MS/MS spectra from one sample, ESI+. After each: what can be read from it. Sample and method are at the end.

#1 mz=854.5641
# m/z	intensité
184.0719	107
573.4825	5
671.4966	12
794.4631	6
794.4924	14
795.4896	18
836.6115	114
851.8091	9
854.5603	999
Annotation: Ion formula probably C48H82NNaO8P+. This ion alone may not settle the call. (p = 0.61). Retention time: 5.8 min.
Peak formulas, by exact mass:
  854.5603: C48H82NNaO8P+ precursor
  795.4896: C45H73NaO8P+ (C3H9N lost)
  573.4825: C35H66NaO4+

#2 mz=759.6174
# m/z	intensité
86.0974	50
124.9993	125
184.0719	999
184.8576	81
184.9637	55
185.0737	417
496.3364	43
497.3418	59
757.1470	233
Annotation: Probably SM 37:3;O2, C42H81N2O6P, as [M+NH4]+. The selected precursor is its M+1 isotope peak. (p = 0.71). Retention time: 6.3 min.

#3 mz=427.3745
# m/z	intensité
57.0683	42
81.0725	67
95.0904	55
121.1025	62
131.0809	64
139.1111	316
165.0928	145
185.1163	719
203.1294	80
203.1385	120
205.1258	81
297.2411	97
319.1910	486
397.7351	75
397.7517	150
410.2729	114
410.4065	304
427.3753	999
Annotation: Ion formula C26H51O4+; adduct and structure open. This scan alone may not settle the call. Retention time: 5.8 min.

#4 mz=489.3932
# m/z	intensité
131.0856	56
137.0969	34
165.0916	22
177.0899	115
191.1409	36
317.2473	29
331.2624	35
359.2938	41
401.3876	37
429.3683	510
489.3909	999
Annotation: Ion formula C31H53O4+; adduct and structure open. Retention time: 5.8 min.

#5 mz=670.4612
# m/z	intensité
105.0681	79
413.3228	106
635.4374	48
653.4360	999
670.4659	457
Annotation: Ion formula probably C40H64NO7+. This scan alone may not settle the call. (p = 0.59). Retention time: 5.8 min.
Peak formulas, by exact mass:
  670.4659: C40H64NO7+ precursor
  653.4360: C40H61O7+ (NH3 lost)
  413.3228: C24H45O5+
Ranked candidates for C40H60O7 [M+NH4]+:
  CCCCCCCCCCCCCCCCCC(=O)OCC(O)C1OC(c2ccc(C)cc2)OC2COC(c3ccc(C)cc3)OC21 0.31
  something else 0.69

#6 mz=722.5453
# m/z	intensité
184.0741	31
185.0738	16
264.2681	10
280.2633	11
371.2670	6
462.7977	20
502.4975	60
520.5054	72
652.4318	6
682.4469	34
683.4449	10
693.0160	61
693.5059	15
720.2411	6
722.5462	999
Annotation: Ion formula probably C40H78NNaO6P+. This ion alone may not settle the call. Retention time: 5.8 min.

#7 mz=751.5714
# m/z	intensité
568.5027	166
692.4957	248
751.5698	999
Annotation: Probably SM 36:2;O2, C41H81N2O6P, as [M+Na]+. (p = 0.82). Retention time: 6.1 min.
Peak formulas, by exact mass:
  751.5698: C41H81N2NaO6P+ precursor
  692.4957: C38H72NNaO6P+ (C3H9N lost)
  568.5027: C36H67NNaO2+ (C5H14NO4P lost)

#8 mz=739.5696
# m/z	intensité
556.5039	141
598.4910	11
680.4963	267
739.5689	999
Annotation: Ion C40H81N2NaO6P+, likely [M+Na]+ of C40H81N2O6P; structure open. Class: Sphingolipids. (p = 0.88). Retention time: 6.1 min.
Peak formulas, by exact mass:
  739.5689: C40H81N2NaO6P+ precursor
  680.4963: C37H72NNaO6P+ (C3H9N lost)
  556.5039: C35H67NNaO2+ (C5H14NO4P lost)

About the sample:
Organism listed for the study: Homo sapiens
Study design: Obese subfertile women underwent a very low energy diet with liquid meal replacement or standard dietary counseling and education. Plasma was profiled before and after the intervention to assess metabolic effects of weight reduction.
Title: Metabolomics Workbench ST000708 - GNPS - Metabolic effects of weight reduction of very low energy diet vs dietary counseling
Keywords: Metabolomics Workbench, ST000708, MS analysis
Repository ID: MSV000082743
